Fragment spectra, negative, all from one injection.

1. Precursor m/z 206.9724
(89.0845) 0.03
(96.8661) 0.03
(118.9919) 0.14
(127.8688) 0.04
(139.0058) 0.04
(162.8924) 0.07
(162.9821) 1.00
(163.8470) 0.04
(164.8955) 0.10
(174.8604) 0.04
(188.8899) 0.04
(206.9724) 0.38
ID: Reads as inorganic or metal-containing ion. (p = 0.80). Eluted at 899 s. CE 25.

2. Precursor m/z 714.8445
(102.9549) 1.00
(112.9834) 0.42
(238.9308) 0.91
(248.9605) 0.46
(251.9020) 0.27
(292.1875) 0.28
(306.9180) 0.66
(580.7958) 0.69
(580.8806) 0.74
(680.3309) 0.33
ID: Reads as salt cluster ion (C10H10O20ClNa10-). A better scan would help confirm this. (p = 0.76) The spectrum may be mixed. Eluted at 898 s. CE 25.

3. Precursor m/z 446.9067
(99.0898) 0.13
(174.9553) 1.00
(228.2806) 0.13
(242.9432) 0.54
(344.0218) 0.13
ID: Reads as inorganic or metal-containing ion. (p = 0.65). Eluted at 899 s. CE 25.

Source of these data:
Species: Homo sapiens
Instrument: Thermo Q Exactive Orbitrap
Study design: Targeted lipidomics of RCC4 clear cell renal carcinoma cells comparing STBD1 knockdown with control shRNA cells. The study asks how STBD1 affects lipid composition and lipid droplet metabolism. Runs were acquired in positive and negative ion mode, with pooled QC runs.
Preparation in this study: Cell pellets extracted with methanol-chloroform, organic phase dried and reconstituted in 50% isopropanol/acetonitrile; reversed-phase C18 UPLC (CSH), Q Exactive Orbitrap, DDA, positive and negative modes.
Strain: RCC4
Material: renal cancer cells
Method: negative ion mode
Extract: methanol-chloroform lipid extraction
Genotype: STBD1 knockdown (shSTBD1)
Medium: DMEM with 10% fetal bovine serum
Study: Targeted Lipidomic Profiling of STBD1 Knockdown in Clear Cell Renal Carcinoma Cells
